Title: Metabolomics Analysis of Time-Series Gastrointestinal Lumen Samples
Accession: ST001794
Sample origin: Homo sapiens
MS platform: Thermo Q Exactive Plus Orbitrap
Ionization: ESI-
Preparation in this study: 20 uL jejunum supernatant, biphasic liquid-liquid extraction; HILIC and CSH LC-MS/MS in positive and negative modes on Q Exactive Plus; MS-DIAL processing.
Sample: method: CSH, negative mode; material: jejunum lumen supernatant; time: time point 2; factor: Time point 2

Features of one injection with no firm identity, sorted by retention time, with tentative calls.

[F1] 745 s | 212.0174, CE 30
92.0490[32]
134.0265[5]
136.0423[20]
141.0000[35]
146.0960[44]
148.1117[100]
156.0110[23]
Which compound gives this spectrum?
Unknown. The spectrum may be mixed.

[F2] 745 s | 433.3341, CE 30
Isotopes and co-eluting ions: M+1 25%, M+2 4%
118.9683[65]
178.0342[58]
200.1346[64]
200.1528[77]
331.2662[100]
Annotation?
Best ion formula, uncertain: C27H45O4-. This scan alone may not settle the call. Some main peaks are unassigned, so the spectrum may be mixed.

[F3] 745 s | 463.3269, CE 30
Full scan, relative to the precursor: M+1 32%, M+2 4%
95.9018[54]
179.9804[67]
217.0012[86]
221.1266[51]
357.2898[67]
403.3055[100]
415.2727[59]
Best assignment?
Best ion formula, uncertain: C24H47O8-. This scan alone may not settle the call. Some main peaks are unassigned, so the spectrum may be mixed.

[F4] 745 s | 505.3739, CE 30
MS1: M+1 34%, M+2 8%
242.7453[7]
305.2484[8]
331.2675[12]
445.3521[100] "C25H49O6- loss of C2H4O2"
466.9176[7]
Identity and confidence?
Best ion formula, uncertain: C27H53O8-. This scan alone may not settle the call. Confidence 0.85.

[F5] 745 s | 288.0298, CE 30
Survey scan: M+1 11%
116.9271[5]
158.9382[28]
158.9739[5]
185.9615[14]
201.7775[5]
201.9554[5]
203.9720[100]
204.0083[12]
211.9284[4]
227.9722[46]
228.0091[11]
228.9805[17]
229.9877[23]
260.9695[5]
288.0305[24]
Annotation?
Reads as inorganic or metal-containing ion. Confidence 0.80.

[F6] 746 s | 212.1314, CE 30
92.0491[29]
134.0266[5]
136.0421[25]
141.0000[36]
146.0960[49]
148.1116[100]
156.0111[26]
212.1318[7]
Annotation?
Not annotated. The spectrum may be mixed.

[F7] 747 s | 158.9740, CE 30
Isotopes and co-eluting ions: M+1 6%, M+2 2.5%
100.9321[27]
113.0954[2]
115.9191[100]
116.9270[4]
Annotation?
Reads as inorganic or metal-containing ion. Confidence 0.80.

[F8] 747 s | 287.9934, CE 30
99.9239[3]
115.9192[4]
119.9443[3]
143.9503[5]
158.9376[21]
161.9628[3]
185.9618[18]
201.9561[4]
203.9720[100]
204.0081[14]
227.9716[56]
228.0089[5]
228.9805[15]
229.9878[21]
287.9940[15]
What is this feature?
Reads as inorganic or metal-containing ion. Confidence 0.80. The spectrum may be mixed.

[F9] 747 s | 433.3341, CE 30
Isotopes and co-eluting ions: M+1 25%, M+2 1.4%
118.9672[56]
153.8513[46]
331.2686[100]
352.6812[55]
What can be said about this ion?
Best ion formula, uncertain: C27H45O4-. This scan alone may not settle the call. Some main peaks are unassigned, so the spectrum may be mixed.

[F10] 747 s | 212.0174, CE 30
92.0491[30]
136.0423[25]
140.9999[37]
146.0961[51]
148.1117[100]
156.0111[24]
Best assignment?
Unknown. The spectrum may be mixed.

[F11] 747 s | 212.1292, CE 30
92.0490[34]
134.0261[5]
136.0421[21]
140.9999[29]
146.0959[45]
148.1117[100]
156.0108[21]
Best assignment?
Precursor loses CH2O2 + H2O to 148.1117. Formula candidates: C11H18NO3- (score 0.76, explains 57%). The first would be C11H19NO3 as [M-H]-. Assuming C11H18NO3-: assigned ions: 148.1117 C10H14N-, 146.0959 C10H12N-, 92.0490 C6H6N-. The spectrum may be mixed.

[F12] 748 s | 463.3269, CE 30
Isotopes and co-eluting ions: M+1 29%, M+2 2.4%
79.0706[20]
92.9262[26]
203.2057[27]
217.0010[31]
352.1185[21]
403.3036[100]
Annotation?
Best ion formula, uncertain: C24H47O8-. This scan alone may not settle the call.

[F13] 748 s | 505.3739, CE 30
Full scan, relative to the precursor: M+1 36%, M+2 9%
76.0667[9]
168.8811[7]
331.2672[16]
445.3517[100] "C25H49O6- loss of C2H4O2"
450.1061[9]
474.2682[8]
Which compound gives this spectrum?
Best ion formula, uncertain: C27H53O8-. This scan alone may not settle the call. Confidence 0.88.

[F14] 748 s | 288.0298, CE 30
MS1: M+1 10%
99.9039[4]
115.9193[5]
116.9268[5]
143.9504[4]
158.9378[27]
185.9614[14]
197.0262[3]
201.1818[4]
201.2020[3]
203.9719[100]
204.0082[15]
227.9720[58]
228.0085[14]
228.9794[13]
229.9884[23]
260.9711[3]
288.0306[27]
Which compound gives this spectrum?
Reads as inorganic or metal-containing ion. Confidence 0.80.

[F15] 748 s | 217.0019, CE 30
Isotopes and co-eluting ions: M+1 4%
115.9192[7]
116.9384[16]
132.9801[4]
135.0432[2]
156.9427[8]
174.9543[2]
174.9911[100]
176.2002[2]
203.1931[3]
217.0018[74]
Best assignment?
Formula candidates: C6H6N2O5P- (score 0.09, explains 46%).
